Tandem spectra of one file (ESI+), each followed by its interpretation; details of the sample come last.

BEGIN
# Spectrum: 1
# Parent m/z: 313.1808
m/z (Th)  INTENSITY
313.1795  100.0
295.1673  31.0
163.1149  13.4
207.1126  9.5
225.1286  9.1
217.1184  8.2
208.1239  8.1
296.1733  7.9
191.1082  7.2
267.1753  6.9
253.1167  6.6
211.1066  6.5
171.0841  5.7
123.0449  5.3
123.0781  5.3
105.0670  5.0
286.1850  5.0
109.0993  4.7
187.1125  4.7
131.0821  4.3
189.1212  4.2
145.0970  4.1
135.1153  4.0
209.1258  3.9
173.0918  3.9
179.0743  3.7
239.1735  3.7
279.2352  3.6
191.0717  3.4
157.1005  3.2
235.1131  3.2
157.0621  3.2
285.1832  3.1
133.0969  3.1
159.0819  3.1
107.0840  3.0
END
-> Ion formula C20H25O3+; adduct and structure open. A better scan would help confirm this. RT = 12.4 min

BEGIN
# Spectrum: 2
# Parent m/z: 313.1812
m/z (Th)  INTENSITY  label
313.1786  100.0  C20H25O3+ precursor
295.1675  32.5  C20H23O2+ (H2O lost)
225.1248  12.8  C16H17O+ (C4H8O2 lost)
267.1723  12.3  C19H23O+ (CH2O2 lost)
197.1323  12.2  C15H17+
217.1231  11.3  C14H17O2+ (C6H8O lost)
285.1818  10.8  C19H25O2+ (CO lost)
199.1134  8.3  C14H15O+
163.1190  7.6
171.0786  7.4  C12H11O+
211.1125  7.4  C15H15O+
239.1763  7.3  C18H23+ (C2H2O3 lost)
149.0580  7.1  C9H9O2+
177.0862  7.0
187.1119  6.9  C13H15O+
135.0782  6.6
189.1299  6.2
150.0628  5.9
159.0814  5.8  C11H11O+
191.1487  5.7
225.0864  5.1
175.0715  5.0
219.2161  4.8
175.1521  4.7
173.1336  4.6  C13H17+
121.0645  4.4  C8H9O+
252.1502  4.4
227.1396  4.3
252.1160  4.3
201.0927  4.3  C13H13O2+
97.0653  4.0  C6H9O+
156.0968  3.9
191.1025  3.8
82.9504  3.8
160.9144  3.8
273.1334  3.8
END
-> Ion formula probably C20H25O3+. Estimated probability 0.88. RT = 12.4 min

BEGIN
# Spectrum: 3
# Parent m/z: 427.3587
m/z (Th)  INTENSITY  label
427.3556  100.0  C29H47O2+ precursor
109.1008  26.3  C8H13+
163.1465  26.2  C12H19+
425.3757  23.6
147.1159  22.4  C11H15+
409.3418  20.5  C29H45O+ (H2O lost)
191.1801  20.2  C14H23+
205.1935  17.0  C15H25+
175.1477  16.5  C13H19+
161.1310  15.3  C12H17+
95.0856  15.1  C7H11+
209.1534  13.9  C13H21O2+
123.1174  12.3  C9H15+
217.1931  11.9  C16H25+
219.2064  11.9
165.1288  11.2  C11H17O+
207.1361  10.9  C13H19O2+
159.1143  10.8
107.0867  10.0  C8H11+
201.1638  9.1  C15H21+
149.1312  9.0  C11H17+
399.3584  8.8  C28H47O+ (CO lost)
191.1406  8.5  C13H19O+
173.1343  8.0
189.1662  7.9
81.0695  7.5  C6H9+
137.1319  7.4  C10H17+
179.1337  6.7
219.1743  6.5  C15H23O+
171.1177  6.4  C13H15+
233.2268  6.4  C17H29+
177.1604  5.9
187.1537  5.7
231.2091  5.7  C17H27+
215.1803  5.6  C16H23+
410.3466  5.4
END
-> Ion formula C29H47O2+; adduct and structure open. A better scan would help confirm this. Estimated probability 0.92. RT = 12.4 min

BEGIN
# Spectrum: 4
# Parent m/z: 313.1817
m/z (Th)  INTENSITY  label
313.1790  100.0  C20H25O3+ precursor
295.1682  17.0  C20H23O2+ (H2O lost)
123.0801  8.1  C8H11O+
267.1743  7.3  C19H23O+ (CH2O2 lost)
225.1258  5.6  C16H17O+ (C4H8O2 lost)
253.1217  5.4  C17H17O2+ (C3H8O lost)
277.1567  5.1  C20H21O+ (2 H2O lost)
207.1152  5.0  C16H15+
296.1706  4.7
171.0797  4.3  C12H11O+
217.1221  3.8  C14H17O2+ (C6H8O lost)
163.1098  3.8  C11H15O+
249.1614  3.7  C19H21+ (CH2O2 + H2O lost)
197.1306  3.4  C15H17+
211.1127  3.2  C15H15O+
123.0434  3.2  C7H7O2+
173.0942  3.2  C12H13O+
239.1784  3.1  C18H23+ (C2H2O3 lost)
285.1833  3.1  C19H25O2+ (CO lost)
199.1096  3.1  C14H15O+
121.0640  3.1  C8H9O+
191.1059  2.7  C12H15O2+
145.1004  2.7  C11H13+
173.1315  2.2  C13H17+
235.1113  2.2  C17H15O+ (C3H10O2 lost)
197.0987  2.1
107.0849  2.1  C8H11+
161.0941  2.1  C11H13O+
213.1269  2.0  C15H17O+
225.1637  1.9  C17H21+ (C3H4O3 lost)
239.1051  1.9  C16H15O2+ (C4H10O lost)
217.0906  1.9
223.1098  1.9  C16H15O+ (C4H10O2 lost)
189.1285  1.9  C13H17O+
183.1147  1.8  C14H15+
268.1734  1.8
END
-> Ion formula probably C20H25O3+. Estimated probability 0.76. RT = 12.4 min

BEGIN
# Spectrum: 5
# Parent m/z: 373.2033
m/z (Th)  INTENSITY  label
313.1788  100.0  C20H25O3+ (C2H4O2 lost)
217.1219  40.6  C14H17O2+
295.1668  35.7  C20H23O2+ (C2H6O3 lost)
314.1801  19.5
199.1117  12.3  C14H15O+
133.1013  8.8  C10H13+
123.0802  7.8  C8H11O+
253.1194  7.6  C17H17O2+
355.1875  7.5  C22H27O4+ (H2O lost)
267.1693  6.5
218.1252  6.5
296.1720  6.5
189.1260  5.9  C13H17O+
149.0955  5.7  C10H13O+
225.1265  5.5  C16H17O+
123.0451  5.2  C7H7O2+
177.0909  5.1  C11H13O2+
171.1165  4.7  C13H15+
341.3055  4.7
267.2662  4.4
135.0806  4.0
315.1830  3.8
277.1587  3.7
211.1099  3.2
107.0845  3.1
313.2271  3.1
249.1592  3.1
207.1149  3.0
147.0800  2.9
157.1008  2.8
109.1006  2.7
145.1025  2.7
137.0606  2.7
200.1117  2.6
135.1161  2.6
189.0895  2.5
END
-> Ion C22H29O5+, likely [M+H]+ of C22H28O5; structure open. Estimated probability 0.71. RT = 12.5 min

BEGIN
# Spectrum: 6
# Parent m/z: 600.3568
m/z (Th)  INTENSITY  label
295.1680  100.0  C20H23O2+
277.1573  36.1  C20H21O+
313.1796  35.6  C20H25O3+
267.1739  34.6  C19H23O+
296.1703  21.9
355.1884  20.8  C22H27O4+
151.1106  18.5  C10H15O+
337.1782  16.9  C22H25O3+
249.1617  10.6  C19H21+
237.1269  10.3  C17H17O+
314.1834  9.2
225.1258  8.9  C16H17O+
253.1207  7.5  C17H17O2+
211.1115  7.1  C15H15O+
268.1774  7.0
207.1151  6.7  C16H15+
278.1630  6.7
356.1920  6.4
327.1931  6.0  C21H27O3+
239.1777  5.9  C18H23+
227.1048  5.6  C15H15O2+
239.1029  5.0
239.1436  4.8  C17H19O+
235.1124  4.8  C17H15O+
159.0804  4.3  C11H11O+
173.0976  4.2  C12H13O+
199.1103  4.2  C14H15O+
175.0747  4.1  C11H11O2+
309.1814  4.1  C21H25O2+
157.0997  4.0
183.1166  4.0
197.1344  3.8
161.0944  3.5
211.1465  3.4
171.0806  3.4
187.0736  3.4
END
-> Ion C34H50NO8+, likely [M+NH4]+ of C34H46O8; structure open. Class: Prenol lipids. A better scan would help confirm this. Estimated probability 0.89. RT = 12.5 min

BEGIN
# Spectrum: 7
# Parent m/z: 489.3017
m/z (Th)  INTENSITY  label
177.1265  100.0  C12H17O+
107.0490  22.8  C7H7O+
178.1284  13.1
489.3026  11.5  C32H41O4+ precursor
409.3777  6.6
410.3823  5.1
83.0842  4.6  C6H11+
219.2094  3.8
149.1316  3.4
191.1820  2.8
295.1656  2.4
443.3831  2.3
205.1962  2.3
471.2888  2.2
END
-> Ion formula probably C32H41O4+. Another ion of the same compound would help confirm this. Estimated probability 0.56. RT = 12.5 min

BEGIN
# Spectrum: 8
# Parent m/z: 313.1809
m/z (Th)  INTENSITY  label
313.1785  100.0  C20H25O3+ precursor
295.1682  19.9  C20H23O2+ (H2O lost)
267.1729  8.7  C19H23O+ (CH2O2 lost)
225.1277  8.4  C16H17O+ (C4H8O2 lost)
123.0803  8.1  C8H11O+
123.0441  7.1  C7H7O2+
171.0809  6.7  C12H11O+
207.1160  6.6  C16H15+
253.1225  6.4  C17H17O2+ (C3H8O lost)
285.1853  6.4  C19H25O2+ (CO lost)
163.1102  5.1  C11H15O+
217.1224  4.9  C14H17O2+ (C6H8O lost)
191.1051  4.5  C12H15O2+
121.0653  4.0  C8H9O+
296.1695  4.0
147.0793  3.9  C10H11O+
173.1331  3.7  C13H17+
173.0944  3.7  C12H13O+
277.1559  3.7  C20H21O+ (2 H2O lost)
197.1326  3.7  C15H17+
145.0988  3.6
171.1148  3.3  C13H15+
211.1111  3.2  C15H15O+
135.0795  3.2  C9H11O+
245.1195  3.2  C15H17O3+ (C5H8 lost)
239.1023  3.1
195.1153  3.1  C15H15+
187.1093  3.1  C13H15O+
93.0699  3.0  C7H9+
235.1149  3.0
239.1765  2.9  C18H23+ (C2H2O3 lost)
255.1337  2.9
189.1219  2.9
185.0965  2.8  C13H13O+
213.1304  2.8
107.0841  2.8  C8H11+
END
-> Ion formula probably C20H25O3+. Estimated probability 0.74. RT = 12.6 min

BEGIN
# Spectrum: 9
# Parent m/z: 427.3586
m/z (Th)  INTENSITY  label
427.3561  100.0  C29H47O2+ precursor
409.3448  46.2  C29H45O+ (H2O lost)
221.1515  29.9  C14H21O2+
425.3741  27.1
247.2058  16.6  C17H27O+
410.3472  15.6
123.1170  12.4  C9H15+
407.3648  10.8
109.1018  10.4  C8H13+
189.1611  8.8
203.1785  8.5  C15H23+
259.2064  7.8  C18H27O+
147.1146  7.7  C11H15+
149.1297  7.6
163.1463  7.4  C12H19+
121.1051  6.7
207.1749  6.6  C14H23O+
215.1782  6.6  C16H23+
241.1917  6.0  C18H25+
133.1012  5.8  C10H13+
161.1324  5.5  C12H17+
201.1609  5.3
222.1530  5.3
95.0838  5.3  C7H11+
229.2003  5.2
119.0843  5.0  C9H11+
391.3333  5.0  C29H43+ (2 H2O lost)
187.1483  4.7  C14H19+
248.2070  4.6
135.1196  4.5
97.0652  4.2  C6H9O+
269.2236  4.1  C20H29+
408.3622  4.1
411.3336  4.1
411.3474  4.0
217.1942  3.9  C16H25+
END
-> Ion C29H47O2+, likely [M+H]+ of C29H46O2; structure open. Estimated probability 0.81. RT = 12.7 min

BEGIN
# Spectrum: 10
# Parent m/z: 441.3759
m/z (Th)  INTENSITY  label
441.3708  100.0  C30H49O2+ precursor
423.3590  29.9  C30H47O+ (H2O lost)
413.3759  13.9  C29H49O+ (CO lost)
205.1576  11.2  C14H21O+
191.1776  11.0  C14H23+
109.1023  10.2  C8H13+
223.1676  8.5  C14H23O2+
175.1495  7.5  C13H19+
173.1294  6.7
395.3646  6.1  C29H47+ (CH2O2 lost)
187.1484  6.0  C14H19+
161.1310  5.8  C12H17+
425.3736  5.4
424.3618  5.4
135.1134  5.0
149.1312  4.8  C11H17+
414.3837  4.8
221.1510  4.7  C14H21O2+
163.1473  4.6  C12H19+
179.1446  4.6  C12H19O+
439.3589  4.4
95.0841  4.2  C7H11+
189.1641  3.8  C14H21+
427.3924  3.7
219.2039  3.6
123.1155  3.6  C9H15+
215.1788  3.5  C16H23+
381.2924  3.4
409.3869  3.3
259.2064  3.3  C18H27O+
207.2089  3.3  C15H27+
219.1729  3.3  C15H23O+
191.1418  3.1  C13H19O+
137.1351  3.1
133.0995  3.0  C10H13+
81.0713  2.9  C6H9+
END
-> Ion formula probably C30H49O2+. Estimated probability 0.86. RT = 12.9 min

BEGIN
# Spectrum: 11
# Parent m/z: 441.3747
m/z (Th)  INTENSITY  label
441.3716  100.0  C30H49O2+ precursor
423.3625  15.4  C30H47O+ (H2O lost)
191.1792  7.8  C14H23+
217.1951  6.0  C16H25+
427.3898  5.7
123.1146  5.5
219.2095  4.9  C16H27+
424.3554  4.6
95.0845  4.4  C7H11+
409.3851  4.3
159.1176  4.2  C12H15+
411.3614  3.9  C29H47O+ (CH2O lost)
187.1462  3.7  C14H19+
109.0995  3.6  C8H13+
259.2057  3.6  C18H27O+
163.1476  3.5  C12H19+
203.1801  3.4  C15H23+
413.3754  3.4  C29H49O+ (CO lost)
175.1473  3.2  C13H19+
173.1326  3.2  C13H17+
161.1302  3.2  C12H17+
405.3483  3.2  C30H45+ (2 H2O lost)
205.1546  3.0
149.1371  3.0
137.1292  3.0
425.3755  2.9
179.1437  2.9  C12H19O+
135.1136  2.9
107.0868  2.6  C8H11+
203.1407  2.5  C14H19O+
439.3580  2.2
217.1574  2.1  C15H21O+
245.1850  2.1
215.1774  2.1  C16H23+
231.2130  2.0  C17H27+
427.3532  2.0  C29H47O2+ (CH2 lost)
END
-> Ion C30H49O2+, likely [M+H]+ of C30H48O2; structure open. Class: Prenol lipids. Estimated probability 0.83. RT = 13.0 min

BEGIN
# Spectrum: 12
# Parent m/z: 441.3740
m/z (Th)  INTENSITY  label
441.3716  100.0  C30H49O2+ precursor
423.3593  10.4  C30H47O+ (H2O lost)
221.1529  9.0  C14H21O2+
109.1012  8.3  C8H13+
425.3792  6.3
175.1465  5.7  C13H19+
135.1152  5.2  C10H15+
343.3015  4.1  C24H39O+ (C6H10O lost)
189.1638  3.9  C14H21+
424.3639  3.9
121.1004  3.7  C9H13+
295.1677  3.6
149.1334  3.3  C11H17+
219.1761  3.2  C15H23O+
235.1704  3.2  C15H23O2+
137.1330  3.0  C10H17+
217.1932  2.9  C16H25+
123.1137  2.9
95.0846  2.7  C7H11+
203.1785  2.7  C15H23+
191.1763  2.7
81.0698  2.6  C6H9+
111.1153  2.4  C8H15+
205.1917  2.4
177.1632  2.2  C13H21+
283.2407  2.2  C21H31+
222.1577  2.2
161.1366  2.1
133.1002  2.0  C10H13+
296.1728  2.0
229.1964  2.0  C17H25+
111.0782  1.9
171.1142  1.9
207.1729  1.9  C14H23O+
187.1552  1.7
413.3769  1.7  C29H49O+ (CO lost)
END
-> Ion C30H49O2+, likely [M+H]+ of C30H48O2; structure open. Estimated probability 0.83. RT = 13.4 min

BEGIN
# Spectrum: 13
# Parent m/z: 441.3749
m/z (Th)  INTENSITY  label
441.3713  100.0  C30H49O2+ precursor
221.1533  17.6  C14H21O2+
423.3612  12.1  C30H47O+ (H2O lost)
425.3765  10.0
135.1181  5.9  C10H15+
149.1320  4.8  C11H17+
177.1638  4.7  C13H21+
295.1663  4.2
217.1927  3.8  C16H25+
107.0858  3.5  C8H11+
109.1005  3.3  C8H13+
222.1594  3.3
147.1170  3.2  C11H15+
189.1627  3.2  C14H21+
191.1756  3.2
137.1290  3.1
119.0848  3.0  C9H11+
163.1479  3.0  C12H19+
175.1481  2.8  C13H19+
247.2051  2.7  C17H27O+
123.1161  2.7  C9H15+
426.3714  2.6
424.3669  2.5
187.1447  2.3
133.0996  2.1  C10H13+
95.0840  2.1  C7H11+
233.1898  2.1  C16H25O+
205.1920  2.0
247.1745  2.0
381.2964  1.9
407.3698  1.9
343.2834  1.9
269.2270  1.9  C20H29+
159.1188  1.8
259.2066  1.8  C18H27O+
235.1647  1.7
END
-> Ion C30H49O2+, likely [M+H]+ of C30H48O2; structure open. Estimated probability 0.84. RT = 13.4 min

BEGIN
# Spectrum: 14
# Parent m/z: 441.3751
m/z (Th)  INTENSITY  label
441.3719  100.0  C30H49O2+ precursor
221.1533  43.1  C14H21O2+
423.3611  15.2  C30H47O+ (H2O lost)
175.1475  10.3  C13H19+
109.1023  7.7  C8H13+
95.0850  6.7  C7H11+
191.1814  5.0
217.1967  4.7  C16H25+
222.1567  4.4
149.1308  4.3  C11H17+
425.3782  4.1
125.0958  2.8  C8H13O+
121.0990  2.7
424.3601  2.6
107.0854  2.5  C8H11+
133.0985  2.4
343.2932  2.4
135.1171  2.3  C10H15+
189.1613  2.2  C14H21+
381.2934  2.2
205.1977  2.1
123.1155  2.1  C9H15+
295.1736  2.1
235.1677  2.0  C15H23O2+
147.1164  2.0  C11H15+
257.2270  1.8  C19H29+
229.1920  1.8  C17H25+
163.1456  1.7
161.1330  1.7  C12H17+
222.1815  1.7
81.0699  1.7
301.2540  1.7
177.1661  1.7
176.1510  1.7
247.2059  1.7
283.2448  1.6
END
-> Ion C30H49O2+, likely [M+H]+ of C30H48O2; structure open. A better scan would help confirm this. Estimated probability 0.80. RT = 13.4 min

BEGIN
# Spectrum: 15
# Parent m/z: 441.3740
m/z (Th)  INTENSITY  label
441.3712  100.0  C30H49O2+ precursor
221.1527  39.1  C14H21O2+
423.3590  15.4  C30H47O+ (H2O lost)
222.1556  6.3
175.1486  5.5  C13H19+
191.1812  4.5  C14H23+
424.3636  3.6
121.1013  3.6  C9H13+
109.1011  3.6  C8H13+
161.1319  2.9  C12H17+
163.1465  2.6  C12H19+
123.1187  2.5
147.1181  2.5  C11H15+
229.1943  2.5  C17H25+
149.1292  2.4
247.2028  2.3  C17H27O+
425.3783  2.2
231.2072  2.2
205.1934  2.2  C15H25+
189.1622  2.2  C14H21+
247.1675  2.1  C16H23O2+
133.1032  2.1
315.2325  2.0  C21H31O2+
381.2902  1.9
107.0873  1.8
135.1156  1.7  C10H15+
95.0888  1.7
173.1269  1.5
217.1961  1.5
119.0839  1.4
125.0997  1.4
149.0952  1.4
245.2202  1.4
289.1916  1.3
343.3035  1.3
201.1589  1.3
END
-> Ion C30H49O2+, likely [M+H]+ of C30H48O2; structure open. A better scan would help confirm this. Estimated probability 0.84. RT = 13.4 min

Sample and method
MS platform: Maxis II q-TOF
Preparation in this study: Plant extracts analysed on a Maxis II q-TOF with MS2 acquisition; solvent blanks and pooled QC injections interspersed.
Run type: pooled QC
Study: Various plant parts
Keywords: Euphorbia, LC-MS
